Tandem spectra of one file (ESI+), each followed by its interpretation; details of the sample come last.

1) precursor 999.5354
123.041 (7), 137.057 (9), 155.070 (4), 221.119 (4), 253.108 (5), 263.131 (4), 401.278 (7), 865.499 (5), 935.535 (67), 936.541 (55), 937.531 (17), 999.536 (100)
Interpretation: [M+Na]+ of C51H76N8O9S; a weak lead is Cyclolinopeptide E, CCC(C)C1NC(=O)C(Cc2ccccc2)NC(=O)C(C(C)CC)NC(=O)C2CCCN2C(=O)C(Cc2ccccc2)NC(=O)C(C(C)C)NC(=O)C(C(C)CC)NC(=O)C(CC[S+](C)[O-])NC1=O or something close to it. Class: Carboxylic acids and derivatives. Confidence 0.51. Eluted at 371 s.
Assigned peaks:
  999.536 C51H76N8NaO9S+ (precursor)
  937.531 C50H74N8NaO6S+ (CH2O3 lost)
  155.070 C8H11O3+
Candidates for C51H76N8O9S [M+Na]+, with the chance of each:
  CCC(C)C1N=C(O)C(Cc2ccccc2)N=C(O)C(CC(C)C)N=C(O)C2CCCN2C(=O)C(Cc2ccccc2)N=C(O)C(C(C)C)N=C(O)C(CC(C)C)N=C(O)C(CC[S+](C)[O-])N=C1O (0.30)
  Cyclolinopeptide E, CCC(C)C1NC(=O)C(Cc2ccccc2)NC(=O)C(C(C)CC)NC(=O)C2CCCN2C(=O)C(Cc2ccccc2)NC(=O)C(C(C)C)NC(=O)C(C(C)CC)NC(=O)C(CC[S+](C)[O-])NC1=O (0.10)
  not listed (0.60)

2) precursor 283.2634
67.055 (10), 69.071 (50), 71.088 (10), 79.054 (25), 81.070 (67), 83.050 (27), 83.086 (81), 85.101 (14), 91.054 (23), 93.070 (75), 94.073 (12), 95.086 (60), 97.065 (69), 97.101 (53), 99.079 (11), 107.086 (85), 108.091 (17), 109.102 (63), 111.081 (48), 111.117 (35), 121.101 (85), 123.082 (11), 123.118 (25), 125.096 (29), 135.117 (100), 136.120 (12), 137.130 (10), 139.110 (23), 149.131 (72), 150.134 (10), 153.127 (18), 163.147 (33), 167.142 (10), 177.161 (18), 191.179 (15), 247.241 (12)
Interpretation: Ion C18H35O2+, likely [M+H]+ of C18H34O2; structure open. Class: Fatty Acyls. Confidence 0.86. Eluted at 419 s.
Assigned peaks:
  247.241 C18H31+ (2 H2O lost)
  167.142 C11H19O+
  153.127 C10H17O+
  135.117 C10H15+
  125.096 C8H13O+
  121.101 C9H13+
  111.117 C8H15+
  111.081 C7H11O+
  109.102 C8H13+
  107.086 C8H11+
  97.101 C7H13+
  97.065 C6H9O+
  95.086 C7H11+
  93.070 C7H9+
  91.054 C7H7+
  85.101 C6H13+
  83.086 C6H11+
  81.070 C6H9+
  79.054 C6H7+
  69.071 C5H9+
  67.055 C5H7+

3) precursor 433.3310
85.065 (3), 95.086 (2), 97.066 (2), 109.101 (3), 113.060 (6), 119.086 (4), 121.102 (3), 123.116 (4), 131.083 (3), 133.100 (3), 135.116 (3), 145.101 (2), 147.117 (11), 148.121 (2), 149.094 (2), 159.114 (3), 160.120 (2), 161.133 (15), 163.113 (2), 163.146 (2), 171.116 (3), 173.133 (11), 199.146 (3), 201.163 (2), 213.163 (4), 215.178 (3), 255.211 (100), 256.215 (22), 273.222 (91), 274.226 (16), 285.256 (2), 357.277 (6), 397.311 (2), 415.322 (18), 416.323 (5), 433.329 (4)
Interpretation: [M+H]+ of C27H44O4; a weak lead is Barbourgenin, CC1C2C(CC3C4CCC5CC(O)CCC5(C)C4CCC32C)OC12CCC(CO)CO2 or something close to it. Confidence 0.50. Eluted at 411 s.
Assigned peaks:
  433.329 C27H45O4+ (precursor)
  415.322 C27H43O3+ (H2O lost)
  357.277 C24H37O2+ (C3H8O2 lost)
  273.222 C19H29O+
  255.211 C19H27+
  173.133 C13H17+
  161.133 C12H17+
  147.117 C11H15+
  113.060 C6H9O2+

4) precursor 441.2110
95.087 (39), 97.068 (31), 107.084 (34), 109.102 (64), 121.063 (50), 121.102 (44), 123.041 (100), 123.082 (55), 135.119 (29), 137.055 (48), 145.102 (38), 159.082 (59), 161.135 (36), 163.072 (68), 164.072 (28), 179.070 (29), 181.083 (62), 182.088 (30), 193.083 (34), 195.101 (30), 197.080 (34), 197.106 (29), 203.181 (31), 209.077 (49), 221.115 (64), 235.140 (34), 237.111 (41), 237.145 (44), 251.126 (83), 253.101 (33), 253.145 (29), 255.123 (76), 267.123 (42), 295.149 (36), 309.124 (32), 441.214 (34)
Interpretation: Tentative composition C22H33O9+. This scan alone may not settle the call. Much of the strong signal is not assigned to this ion. Eluted at 449 s.

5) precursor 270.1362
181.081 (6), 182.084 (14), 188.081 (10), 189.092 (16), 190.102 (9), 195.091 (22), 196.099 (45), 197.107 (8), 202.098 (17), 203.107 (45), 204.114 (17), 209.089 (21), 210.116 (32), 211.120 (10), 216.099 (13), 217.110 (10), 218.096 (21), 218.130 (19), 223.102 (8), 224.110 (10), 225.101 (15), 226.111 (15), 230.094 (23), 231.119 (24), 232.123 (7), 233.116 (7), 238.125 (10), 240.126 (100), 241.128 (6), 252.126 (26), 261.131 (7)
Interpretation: Losses from the precursor: H2O to 252.126, CH2O to 240.126. Eluted at 467 s.

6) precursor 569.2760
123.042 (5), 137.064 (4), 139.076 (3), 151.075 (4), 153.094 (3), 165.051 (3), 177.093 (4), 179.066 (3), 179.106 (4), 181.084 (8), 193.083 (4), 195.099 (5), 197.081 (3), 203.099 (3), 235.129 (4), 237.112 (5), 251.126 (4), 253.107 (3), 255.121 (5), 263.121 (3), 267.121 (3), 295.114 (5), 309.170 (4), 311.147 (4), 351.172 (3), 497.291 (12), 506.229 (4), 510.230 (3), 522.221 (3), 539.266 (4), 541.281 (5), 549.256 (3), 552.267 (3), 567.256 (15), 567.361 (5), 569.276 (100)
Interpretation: Tentative composition C33H37N4O5+. This scan alone may not settle the call. Confidence 0.72. Eluted at 399 s.
Assigned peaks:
  569.276 C33H37N4O5+ (precursor)
  541.281 C32H37N4O4+ (CO lost)
  539.266 C32H35N4O4+ (CH2O lost)
  510.230 C32H32NO5+ (CH5N3 lost)
  506.229 C31H30N4O3+•
  497.291 C31H37N4O2+ (C2O3 lost)
  311.147 C14H21N3O5+•
  179.106 C11H15O2+
  165.051 C4H9N2O5+
  151.075 C9H11O2+
  139.076 C8H11O2+

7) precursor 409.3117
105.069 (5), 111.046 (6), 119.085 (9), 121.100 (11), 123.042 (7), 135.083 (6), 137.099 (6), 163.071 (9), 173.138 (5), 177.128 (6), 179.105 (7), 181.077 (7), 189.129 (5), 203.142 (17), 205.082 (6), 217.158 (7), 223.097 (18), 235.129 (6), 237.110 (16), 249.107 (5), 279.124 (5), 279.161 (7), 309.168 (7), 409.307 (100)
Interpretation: Composition C28H41O2+; not identified further. This scan alone may not settle the call. Eluted at 456 s.

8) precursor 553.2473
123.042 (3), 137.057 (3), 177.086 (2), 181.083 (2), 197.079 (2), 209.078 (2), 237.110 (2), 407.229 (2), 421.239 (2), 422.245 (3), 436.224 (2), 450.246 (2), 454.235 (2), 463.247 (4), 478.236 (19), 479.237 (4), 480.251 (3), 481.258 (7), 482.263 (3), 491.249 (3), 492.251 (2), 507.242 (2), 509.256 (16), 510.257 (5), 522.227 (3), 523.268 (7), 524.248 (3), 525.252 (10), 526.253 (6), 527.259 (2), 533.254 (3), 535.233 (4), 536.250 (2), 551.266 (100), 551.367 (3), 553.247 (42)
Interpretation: Tentative composition C32H33N4O5+. This scan alone may not settle the call. Eluted at 452 s.

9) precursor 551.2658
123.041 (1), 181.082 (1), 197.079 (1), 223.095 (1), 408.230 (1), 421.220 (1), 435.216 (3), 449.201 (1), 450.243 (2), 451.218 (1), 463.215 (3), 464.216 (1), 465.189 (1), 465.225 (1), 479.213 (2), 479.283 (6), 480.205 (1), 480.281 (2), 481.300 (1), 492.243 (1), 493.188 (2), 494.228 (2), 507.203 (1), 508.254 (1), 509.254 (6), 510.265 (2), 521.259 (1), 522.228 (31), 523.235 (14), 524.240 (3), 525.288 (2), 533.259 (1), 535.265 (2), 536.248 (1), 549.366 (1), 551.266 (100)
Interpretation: Ion C33H35N4O4+, likely [M+H]+ of C33H34N4O4; structure open. Class: Tetrapyrroles and derivatives. Confidence 0.72. Eluted at 416 s.
Assigned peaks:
  551.266 C33H35N4O4+ (precursor)
  523.235 C31H31N4O4+ (C2H4 lost)
  522.228 C31H30N4O4+•
  509.254 C31H33N4O3+ (C2H2O lost)
  493.188 C29H25N4O4+ (C4H10 lost)
  479.283 C31H35N4O+ (C2O3 lost)
  463.215 C29H27N4O2+ (C4H8O2 lost)
  450.243 C31H32NO2+
  435.216 C28H27N4O+
Candidates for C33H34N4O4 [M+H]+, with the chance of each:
  CCCC1=C(C)c2cc3nc(cc4[nH]c(cc5[nH]c6c(c1n2)C(=O)OC(=O)c6c5C)C(CC)C4C)C(C(C)=O)=C3C (0.20)
  CCC1=C(C)C2=NC1=CC1=NC3=C(C(=O)OC(=O)C3=C1C)C1=NC(=CC3=NC(=C2)C(CC)=C3C)C(C)C1CCCO (in silico) (0.05)
  not listed (0.75)

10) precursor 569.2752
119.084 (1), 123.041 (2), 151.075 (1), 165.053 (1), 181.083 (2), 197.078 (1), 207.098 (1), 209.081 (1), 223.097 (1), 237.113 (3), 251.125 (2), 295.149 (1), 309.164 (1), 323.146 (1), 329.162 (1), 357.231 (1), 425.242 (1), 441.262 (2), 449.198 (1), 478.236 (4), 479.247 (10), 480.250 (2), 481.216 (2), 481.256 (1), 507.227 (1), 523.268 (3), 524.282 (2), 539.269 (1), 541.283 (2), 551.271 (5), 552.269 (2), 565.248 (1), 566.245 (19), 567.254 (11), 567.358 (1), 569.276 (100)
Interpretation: Tentative composition C33H37N4O5+. This scan alone may not settle the call. Eluted at 420 s.

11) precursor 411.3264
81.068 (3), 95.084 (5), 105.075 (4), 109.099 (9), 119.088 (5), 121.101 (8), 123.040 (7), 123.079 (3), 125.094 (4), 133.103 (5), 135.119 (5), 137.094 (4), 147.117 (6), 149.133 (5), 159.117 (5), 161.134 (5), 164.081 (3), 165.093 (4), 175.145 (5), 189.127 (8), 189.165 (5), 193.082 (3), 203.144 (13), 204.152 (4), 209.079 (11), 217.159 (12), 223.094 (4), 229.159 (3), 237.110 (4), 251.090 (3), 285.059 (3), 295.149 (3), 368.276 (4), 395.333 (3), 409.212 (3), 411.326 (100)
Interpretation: Tentative composition C28H43O2+. Eluted at 441 s.

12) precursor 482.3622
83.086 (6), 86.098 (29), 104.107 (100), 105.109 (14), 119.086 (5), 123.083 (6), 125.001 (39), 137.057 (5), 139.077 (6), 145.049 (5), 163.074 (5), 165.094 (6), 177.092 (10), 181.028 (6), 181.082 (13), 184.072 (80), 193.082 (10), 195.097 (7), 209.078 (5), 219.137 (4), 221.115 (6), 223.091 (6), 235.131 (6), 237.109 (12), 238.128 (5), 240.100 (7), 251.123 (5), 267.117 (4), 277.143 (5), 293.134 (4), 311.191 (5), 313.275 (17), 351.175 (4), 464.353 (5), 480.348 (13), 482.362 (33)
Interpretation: Likely the lipid LPC O-16:0 (C24H52NO6P, [M+H]+). This scan alone may not settle the call. Confidence 0.70. Eluted at 398 s.
Assigned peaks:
  482.362 C24H53NO6P+ (precursor)
  313.275 C19H37O3+
  240.100 C8H19NO5P+
  184.072 C5H15NO4P+
  177.092 C11H13O2+
  125.001 C2H6O4P+
  119.086 C9H11+
  104.107 C5H14NO+
  83.086 C6H11+

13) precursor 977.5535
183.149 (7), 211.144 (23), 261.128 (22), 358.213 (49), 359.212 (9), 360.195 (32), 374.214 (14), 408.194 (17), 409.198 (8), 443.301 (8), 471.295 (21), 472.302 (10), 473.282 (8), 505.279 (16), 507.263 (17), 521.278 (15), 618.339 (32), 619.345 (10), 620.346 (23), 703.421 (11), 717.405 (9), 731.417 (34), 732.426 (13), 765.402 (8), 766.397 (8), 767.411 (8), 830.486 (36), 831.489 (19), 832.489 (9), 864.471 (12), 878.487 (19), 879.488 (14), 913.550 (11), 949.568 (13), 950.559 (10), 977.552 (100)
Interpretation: [M+H]+ of C51H76N8O9S; a weak lead is Cyclolinopeptide E, CCC(C)C1NC(=O)C(Cc2ccccc2)NC(=O)C(C(C)CC)NC(=O)C2CCCN2C(=O)C(Cc2ccccc2)NC(=O)C(C(C)C)NC(=O)C(C(C)CC)NC(=O)C(CC[S+](C)[O-])NC1=O or something close to it. Class: Carboxylic acids and derivatives. Confidence 0.52. Eluted at 369 s.
Assigned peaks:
  977.552 C51H77N8O9S+ (precursor)
  878.487 C46H68N7O8S+ (C5H9NO lost)
  183.149 C10H19N2O+
Candidates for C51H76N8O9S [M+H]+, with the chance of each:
  CCC(C)C1N=C(O)C(Cc2ccccc2)N=C(O)C(CC(C)C)N=C(O)C2CCCN2C(=O)C(Cc2ccccc2)N=C(O)C(C(C)C)N=C(O)C(CC(C)C)N=C(O)C(CC[S+](C)[O-])N=C1O (0.30)
  Cyclolinopeptide E, CCC(C)C1NC(=O)C(Cc2ccccc2)NC(=O)C(C(C)CC)NC(=O)C2CCCN2C(=O)C(Cc2ccccc2)NC(=O)C(C(C)C)NC(=O)C(C(C)CC)NC(=O)C(CC[S+](C)[O-])NC1=O (0.10)
  not listed (0.60)

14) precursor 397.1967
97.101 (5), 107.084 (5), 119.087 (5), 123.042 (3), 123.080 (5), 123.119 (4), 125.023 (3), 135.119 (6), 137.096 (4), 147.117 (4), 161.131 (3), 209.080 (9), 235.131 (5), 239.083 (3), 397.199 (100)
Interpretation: Tentative composition C22H30NaO5+. This scan alone may not settle the call. Confidence 0.82. Eluted at 375 s.
Assigned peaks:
  397.199 C22H30NaO5+ (precursor)
  147.117 C11H15+
  137.096 C9H13O+
  125.023 C6H5O3+
  123.080 C8H11O+
  97.101 C7H13+

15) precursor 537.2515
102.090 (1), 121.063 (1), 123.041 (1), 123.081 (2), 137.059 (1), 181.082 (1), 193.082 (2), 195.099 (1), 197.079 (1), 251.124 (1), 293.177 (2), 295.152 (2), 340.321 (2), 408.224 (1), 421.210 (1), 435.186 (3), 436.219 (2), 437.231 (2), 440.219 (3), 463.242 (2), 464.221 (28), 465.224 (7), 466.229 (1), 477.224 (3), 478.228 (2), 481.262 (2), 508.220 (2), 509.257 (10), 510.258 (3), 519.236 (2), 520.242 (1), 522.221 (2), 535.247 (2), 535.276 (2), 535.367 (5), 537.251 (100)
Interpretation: Ion C32H33N4O4+, likely [M+H]+ of C32H32N4O4; structure open. Class: Tetrapyrroles and derivatives. Confidence 0.77. Eluted at 442 s.
Assigned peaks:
  537.251 C32H33N4O4+ (precursor)
  519.236 C32H31N4O3+ (H2O lost)
  509.257 C31H33N4O3+ (CO lost)
  508.220 C31H30N3O4+ (CH3N lost)
  481.262 C30H33N4O2+ (C2O2 lost)
  464.221 C31H30NO3+ (CH3N3O lost)
  440.219 C29H30NO3+ (C3H3N3O lost)
  421.210 C25H29N2O4+
  293.177 C18H21N4+
  123.081 C8H11O+
  102.090 C5H12NO+
Candidates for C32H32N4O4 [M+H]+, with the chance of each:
  C=Cc1c(C)c2cc3nc(cc4[nH]c(cc5nc(cc1[nH]2)C(C)=C5CC)c(C)c4C(=O)O)C(CCC(=O)O)=C3C (0.10)
  CCC1=C(C)C2=CC3=NC(=CC4=NC(=CC5=NC(=CC1=N2)C(C)=C5)C(C)=C4CCC(=O)O)C(CCC(=O)O)=C3C (0.06)
  not listed (0.84)

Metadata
Sample origin: Ceratotherium simum simum
Instrument: maXis
Preparation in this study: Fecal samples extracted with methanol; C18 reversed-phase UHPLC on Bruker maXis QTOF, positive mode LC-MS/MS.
Extract: methanol
Material: feces
Method: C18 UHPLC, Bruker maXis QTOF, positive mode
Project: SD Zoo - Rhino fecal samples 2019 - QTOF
